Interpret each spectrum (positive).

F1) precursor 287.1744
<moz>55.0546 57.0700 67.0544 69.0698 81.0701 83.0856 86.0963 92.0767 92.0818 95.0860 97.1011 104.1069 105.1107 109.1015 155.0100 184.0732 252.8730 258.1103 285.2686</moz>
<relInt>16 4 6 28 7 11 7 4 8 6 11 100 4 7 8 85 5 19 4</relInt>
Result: Low-mass fragments fit 104.1069 C5H14NO+, 97.1011 C7H13+, 83.0856 C6H11+, 69.0698 C5H9+, 55.0546 C4H7+. Eluted at 12.6 min.

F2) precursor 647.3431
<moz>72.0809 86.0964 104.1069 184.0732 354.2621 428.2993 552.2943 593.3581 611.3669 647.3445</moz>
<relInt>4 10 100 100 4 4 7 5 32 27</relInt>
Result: Precursor loses HCl to 611.3669. Low-mass fragments fit 104.1069 C5H14NO+, 86.0964 C5H12N+. Eluted at 12.2 min.

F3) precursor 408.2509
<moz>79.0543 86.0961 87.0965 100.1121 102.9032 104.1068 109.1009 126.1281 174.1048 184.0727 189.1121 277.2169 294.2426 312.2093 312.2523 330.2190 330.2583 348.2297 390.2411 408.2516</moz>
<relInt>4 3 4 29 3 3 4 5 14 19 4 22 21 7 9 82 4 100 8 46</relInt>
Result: Precursor loses C2H4O2 to 348.2297. Low-mass fragments fit 100.1121 C6H14N+. Ranked ion formulas (unconfirmed): C19H39NO6P+ 0.73. If right, neutral C19H38NO6P, [M+H]+. Eluted at 12.0 min.

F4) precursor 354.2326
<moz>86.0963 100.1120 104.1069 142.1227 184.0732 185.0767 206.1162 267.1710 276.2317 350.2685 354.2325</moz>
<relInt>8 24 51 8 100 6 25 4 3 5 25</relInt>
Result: Low-mass fragments fit 142.1227 C8H16NO+, 104.1069 C5H14NO+, 100.1120 C6H14N+, 86.0963 C5H12N+. Eluted at 13.2 min.

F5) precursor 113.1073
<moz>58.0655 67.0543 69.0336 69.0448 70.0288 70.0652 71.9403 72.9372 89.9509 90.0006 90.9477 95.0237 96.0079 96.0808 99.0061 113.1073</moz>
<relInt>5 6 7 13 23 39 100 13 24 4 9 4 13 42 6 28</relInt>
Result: Precursor loses NH3 to 96.0808. Tentative composition C6H13N2+. Eluted at 11.8 min.

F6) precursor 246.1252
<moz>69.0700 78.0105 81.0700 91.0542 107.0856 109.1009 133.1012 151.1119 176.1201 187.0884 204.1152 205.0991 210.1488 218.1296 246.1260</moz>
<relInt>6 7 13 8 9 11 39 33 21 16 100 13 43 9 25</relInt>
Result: Precursor loses HCl to 210.1488, C2H2O to 204.1152. Tentative composition C12H21ClNO2+. Eluted at 12.4 min.
Candidates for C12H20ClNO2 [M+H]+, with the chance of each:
13% N-[1-(2-chloroacetyl)-4-ethylcyclohexyl]acetamide, CCC1CCC(NC(C)=O)(C(=O)CCl)CC1
87% not listed

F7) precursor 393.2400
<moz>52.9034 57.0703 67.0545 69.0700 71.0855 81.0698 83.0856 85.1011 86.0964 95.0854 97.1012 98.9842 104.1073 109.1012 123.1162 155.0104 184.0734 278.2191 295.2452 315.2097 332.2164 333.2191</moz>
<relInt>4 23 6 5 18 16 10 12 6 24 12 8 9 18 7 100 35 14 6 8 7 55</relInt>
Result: Precursor loses C2H4O2 to 333.2191. Low-mass fragments fit 109.1012 C8H13+, 95.0854 C7H11+, 81.0698 C6H9+, 71.0855 C5H11+, 57.0703 C4H9+. Ranked ion formulas (unconfirmed): C19H38O6P+ 0.48. Eluted at 12.8 min.

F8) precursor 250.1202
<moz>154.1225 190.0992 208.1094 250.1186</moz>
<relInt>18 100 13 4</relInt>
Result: Precursor loses C2H2O to 208.1094, C2H4O2 to 190.0992. Tentative composition C11H21ClNO3+. Class: Carboxylic acids and derivatives. Eluted at 13.0 min.

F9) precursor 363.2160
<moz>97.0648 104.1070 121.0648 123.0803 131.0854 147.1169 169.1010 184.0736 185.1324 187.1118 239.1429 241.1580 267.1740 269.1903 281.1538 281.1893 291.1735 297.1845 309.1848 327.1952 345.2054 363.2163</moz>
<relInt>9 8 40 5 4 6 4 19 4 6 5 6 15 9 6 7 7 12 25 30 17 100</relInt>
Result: Precursor loses H2O to 345.2054, 2 H2O to 327.1952, 3 H2O to 309.1848. Low-mass fragments fit 147.1169 C11H15+, 123.0803 C8H11O+, 121.0648 C8H9O+, 104.1070 C5H14NO+, 97.0648 C6H9O+. Eluted at 12.4 min.

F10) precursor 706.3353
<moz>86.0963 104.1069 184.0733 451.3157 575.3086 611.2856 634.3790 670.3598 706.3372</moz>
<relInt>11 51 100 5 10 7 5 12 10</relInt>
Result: Precursor loses HCl to 670.3598. Low-mass fragments fit 104.1069 C5H14NO+, 86.0963 C5H12N+. Eluted at 13.2 min.

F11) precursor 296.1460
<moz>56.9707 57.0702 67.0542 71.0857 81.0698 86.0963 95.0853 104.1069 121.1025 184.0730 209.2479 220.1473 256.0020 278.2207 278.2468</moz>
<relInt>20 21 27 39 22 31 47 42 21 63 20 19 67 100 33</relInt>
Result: Low-mass fragments fit 104.1069 C5H14NO+, 95.0853 C7H11+, 86.0963 C5H12N+, 71.0857 C5H11+, 67.0542 C5H7+. Eluted at 13.2 min.

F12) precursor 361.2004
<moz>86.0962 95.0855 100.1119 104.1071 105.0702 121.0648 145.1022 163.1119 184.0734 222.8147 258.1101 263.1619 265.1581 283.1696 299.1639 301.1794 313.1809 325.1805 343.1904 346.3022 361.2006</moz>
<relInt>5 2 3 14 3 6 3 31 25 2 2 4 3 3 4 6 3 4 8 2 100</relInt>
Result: Precursor loses H2O to 343.1904, 2 H2O to 325.1805, C2H4O2 to 301.1794. Low-mass fragments fit 163.1119 C11H15O+, 121.0648 C8H9O+, 105.0702 C8H9+, 104.1071 C5H14NO+, 86.0962 C5H12N+. Eluted at 12.4 min.

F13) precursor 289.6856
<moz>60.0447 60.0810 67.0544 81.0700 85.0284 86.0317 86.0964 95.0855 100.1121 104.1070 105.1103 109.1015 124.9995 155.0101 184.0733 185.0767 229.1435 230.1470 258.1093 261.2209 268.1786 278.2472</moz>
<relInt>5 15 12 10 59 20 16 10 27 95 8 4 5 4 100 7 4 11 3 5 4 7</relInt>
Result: Low-mass fragments fit 86.0964 C5H12N+, 85.0284 C4H5O2+, 81.0700 C6H9+, 67.0544 C5H7+, 60.0810 C3H10N+. Eluted at 12.0 min.

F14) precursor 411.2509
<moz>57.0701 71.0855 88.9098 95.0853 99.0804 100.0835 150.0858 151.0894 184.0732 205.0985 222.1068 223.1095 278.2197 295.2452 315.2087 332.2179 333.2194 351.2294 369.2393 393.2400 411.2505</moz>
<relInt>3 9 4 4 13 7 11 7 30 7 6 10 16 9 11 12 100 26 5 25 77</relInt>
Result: Precursor loses H2O to 393.2400, C2H4O2 to 351.2294. C24H36NaO4+; most likely C24H36O4 as [M+Na]+. No structure assigned. Another ion of the same compound would help confirm this. Eluted at 12.5 min.

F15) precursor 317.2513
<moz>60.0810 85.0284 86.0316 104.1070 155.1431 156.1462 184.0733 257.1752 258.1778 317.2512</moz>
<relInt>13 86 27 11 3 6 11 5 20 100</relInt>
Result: Precursor loses C3H9N to 258.1778. The ion is C17H34NO4+. Class: Fatty Acyls. What was isolated is the M+1 isotope of that ion. Eluted at 13.2 min.

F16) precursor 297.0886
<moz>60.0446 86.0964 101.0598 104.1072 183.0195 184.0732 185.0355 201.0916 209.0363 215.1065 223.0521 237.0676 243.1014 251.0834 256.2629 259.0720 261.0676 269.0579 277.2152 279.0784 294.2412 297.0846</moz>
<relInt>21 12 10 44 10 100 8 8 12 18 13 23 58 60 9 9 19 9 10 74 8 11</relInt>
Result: Precursor loses H2O to 279.0784, 2 H2O to 261.0676, CH2O2 to 251.0834, C2H4O2 to 237.0676. Low-mass fragments fit 101.0598 C5H9O2+, 86.0964 C5H12N+, 60.0446 C2H6NO+. Eluted at 13.2 min.

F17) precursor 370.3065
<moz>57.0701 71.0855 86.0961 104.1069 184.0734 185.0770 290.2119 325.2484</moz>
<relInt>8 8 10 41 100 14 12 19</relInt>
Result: Precursor loses C2H7N to 325.2484. Low-mass fragments fit 104.1069 C5H14NO+, 86.0961 C5H12N+, 71.0855 C5H11+, 57.0701 C4H9+. Eluted at 12.5 min.

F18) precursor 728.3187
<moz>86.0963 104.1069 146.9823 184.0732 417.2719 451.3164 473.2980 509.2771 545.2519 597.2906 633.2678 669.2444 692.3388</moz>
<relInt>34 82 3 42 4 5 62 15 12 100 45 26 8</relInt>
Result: Precursor loses C3H9N to 669.2444. Low-mass fragments fit 104.1069 C5H14NO+, 86.0963 C5H12N+. Eluted at 13.2 min.

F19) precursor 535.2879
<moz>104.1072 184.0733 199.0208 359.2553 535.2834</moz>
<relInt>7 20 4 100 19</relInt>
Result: Precursor loses C6H8O6 to 359.2553. C27H44NaO9+; most likely C27H44O9 as [M+Na]+. No structure assigned. Eluted at 13.2 min.

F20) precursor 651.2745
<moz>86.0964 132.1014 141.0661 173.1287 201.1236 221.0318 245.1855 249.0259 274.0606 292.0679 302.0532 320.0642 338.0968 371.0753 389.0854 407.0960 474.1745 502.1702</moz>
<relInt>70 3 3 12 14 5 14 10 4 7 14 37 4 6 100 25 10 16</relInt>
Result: Low-mass fragments fit 173.1287 C8H17N2O2+, 86.0964 C5H12N+. Eluted at 11.8 min.

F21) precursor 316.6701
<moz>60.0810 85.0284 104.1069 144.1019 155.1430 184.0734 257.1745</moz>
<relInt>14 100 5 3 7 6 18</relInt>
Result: Low-mass fragments fit 104.1069 C5H14NO+, 85.0284 C4H5O2+, 60.0810 C3H10N+. Eluted at 13.2 min.

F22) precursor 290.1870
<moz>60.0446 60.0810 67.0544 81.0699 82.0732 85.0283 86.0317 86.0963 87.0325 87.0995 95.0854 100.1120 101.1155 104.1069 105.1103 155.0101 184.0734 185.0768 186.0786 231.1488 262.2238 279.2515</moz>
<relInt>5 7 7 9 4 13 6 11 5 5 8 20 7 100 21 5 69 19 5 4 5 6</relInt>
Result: Low-mass fragments fit 104.1069 C5H14NO+, 100.1120 C6H14N+, 86.0963 C5H12N+, 85.0283 C4H5O2+, 81.0699 C6H9+. Eluted at 12.0 min.

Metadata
Species: Homo sapiens
Sample: method: LC-MS/MS positive, data-dependent MS2 setting IE1; material: plasma
Data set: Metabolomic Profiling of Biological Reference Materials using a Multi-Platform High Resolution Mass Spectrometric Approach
